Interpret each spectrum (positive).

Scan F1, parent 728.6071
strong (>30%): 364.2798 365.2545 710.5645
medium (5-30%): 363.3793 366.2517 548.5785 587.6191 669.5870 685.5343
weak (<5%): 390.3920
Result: Best ion formula, uncertain: C42H82NO8+. A better scan would help confirm this. RT = 1272 s

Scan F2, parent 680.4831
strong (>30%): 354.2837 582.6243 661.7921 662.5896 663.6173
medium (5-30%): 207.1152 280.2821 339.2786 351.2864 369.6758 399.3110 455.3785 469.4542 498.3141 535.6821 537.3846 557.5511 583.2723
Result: Composition C42H67NO4P+; not identified further. This ion alone may not settle the call. Much of the strong signal is not assigned to this ion. RT = 1280 s

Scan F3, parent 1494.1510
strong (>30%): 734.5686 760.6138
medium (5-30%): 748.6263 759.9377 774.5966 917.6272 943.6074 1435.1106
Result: Best ion formula, uncertain: C80H164N2NaO16P2+. This ion alone may not settle the call. Much of the strong signal is not assigned to this ion. RT = 1228 s

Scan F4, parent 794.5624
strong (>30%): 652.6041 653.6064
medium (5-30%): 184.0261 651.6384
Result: Best ion formula, uncertain: C45H79NO8P+. What was isolated is the M+2 isotope of that ion. RT = 1248 s

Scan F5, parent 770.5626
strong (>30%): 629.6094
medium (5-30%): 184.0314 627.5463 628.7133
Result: Best ion formula, uncertain: C43H79NO8P+. What was isolated is the M+2 isotope of that ion. RT = 1273 s

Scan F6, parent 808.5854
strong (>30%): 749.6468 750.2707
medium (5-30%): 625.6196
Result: Best ion formula, uncertain: C44H84NNaO8P+. A better scan would help confirm this. Much of the strong signal is not assigned to this ion. RT = 1251 s

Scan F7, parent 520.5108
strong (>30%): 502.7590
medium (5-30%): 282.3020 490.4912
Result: Composition C34H66NO2+; not identified further. A better scan would help confirm this. Much of the strong signal is not assigned to this ion. RT = 1255 s

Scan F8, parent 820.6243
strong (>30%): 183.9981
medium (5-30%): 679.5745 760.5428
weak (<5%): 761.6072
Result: Best ion formula, uncertain: C48H87NO7P+. A better scan would help confirm this. Much of the strong signal is not assigned to this ion. RT = 1291 s

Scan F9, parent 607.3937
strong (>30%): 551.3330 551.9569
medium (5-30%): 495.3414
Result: Best ion formula, uncertain: C38H56O4P+. A better scan would help confirm this. RT = 1282 s

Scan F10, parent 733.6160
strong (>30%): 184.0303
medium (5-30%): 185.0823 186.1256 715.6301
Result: Best ion formula, uncertain: C41H84N2O6P+. What was isolated is the M+2 isotope of that ion. RT = 1233 s

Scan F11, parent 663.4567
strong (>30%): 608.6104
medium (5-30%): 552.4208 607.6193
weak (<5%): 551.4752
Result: Composition C42H64O4P+; not identified further. A better scan would help confirm this. Much of the strong signal is not assigned to this ion. RT = 1288 s

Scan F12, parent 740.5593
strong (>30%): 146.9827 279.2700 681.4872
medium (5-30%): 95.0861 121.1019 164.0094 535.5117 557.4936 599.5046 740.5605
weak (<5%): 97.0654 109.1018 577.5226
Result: Likely formula C40H80NO7P ([M+Na]+, ion C40H80NNaO7P+). (p = 0.88). RT = 1283 s.
Annotated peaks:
  740.5605: C40H80NNaO7P+ precursor
  681.4872: C37H71NaO7P+
  577.5226: C37H69O4+
  535.5117: C35H67O3+
  279.2700: C19H35O+
  164.0094: C2H8NNaO4P+
  146.9827: C2H5NaO4P+
  121.1019: C9H13+
  109.1018: C8H13+
  97.0654: C6H9O+
  95.0861: C7H11+

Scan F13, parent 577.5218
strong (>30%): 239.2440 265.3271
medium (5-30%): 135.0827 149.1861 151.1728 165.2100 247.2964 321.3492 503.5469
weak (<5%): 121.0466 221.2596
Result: Best ion formula, uncertain: C37H69O4+. A better scan would help confirm this. Much of the strong signal is not assigned to this ion. RT = 1259 s

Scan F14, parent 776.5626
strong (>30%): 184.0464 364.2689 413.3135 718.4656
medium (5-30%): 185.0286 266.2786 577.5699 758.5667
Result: Best ion formula, uncertain: C45H79NO7P+. A better scan would help confirm this. RT = 1261 s

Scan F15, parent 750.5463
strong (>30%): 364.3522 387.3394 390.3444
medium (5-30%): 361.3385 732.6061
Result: Best ion formula, uncertain: C43H77NO7P+. A better scan would help confirm this. Much of the strong signal is not assigned to this ion. RT = 1230 s

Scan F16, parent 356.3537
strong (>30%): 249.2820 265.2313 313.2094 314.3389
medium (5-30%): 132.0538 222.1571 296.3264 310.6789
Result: Best ion formula, uncertain: C22H46NO2+. Much of the strong signal is not assigned to this ion. RT = 1283 s

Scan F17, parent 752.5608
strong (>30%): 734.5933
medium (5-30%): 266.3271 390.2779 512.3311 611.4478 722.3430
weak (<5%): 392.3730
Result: Best ion formula, uncertain: C43H79NO7P+. A better scan would help confirm this. Much of the strong signal is not assigned to this ion. RT = 1294 s

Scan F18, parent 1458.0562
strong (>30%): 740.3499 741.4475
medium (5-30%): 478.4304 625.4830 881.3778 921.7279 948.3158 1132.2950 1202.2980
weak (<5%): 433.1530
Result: Best ion formula, uncertain: C78H152N2NaO16P2+. This ion alone may not settle the call. Much of the strong signal is not assigned to this ion. RT = 1263 s

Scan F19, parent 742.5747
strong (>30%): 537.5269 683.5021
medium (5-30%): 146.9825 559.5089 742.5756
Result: Likely formula C40H82NO7P ([M+Na]+, ion C40H82NNaO7P+). (p = 0.95). RT = 1295 s.
Annotated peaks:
  742.5756: C40H82NNaO7P+ precursor
  683.5021: C37H73NaO7P+
  559.5089: C35H68NaO3+
  537.5269: C35H69O3+
  146.9825: C2H5NaO4P+

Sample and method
Organism: Homo sapiens
Mass spectrometer: LTQ Orbitrap Velos
Preparation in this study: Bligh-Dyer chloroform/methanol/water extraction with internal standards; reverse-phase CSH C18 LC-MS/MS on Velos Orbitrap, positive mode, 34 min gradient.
Treatment: viral protein orf10 plasmid
Material: cells
Strain: HEK293T
Time: 48 h
Title: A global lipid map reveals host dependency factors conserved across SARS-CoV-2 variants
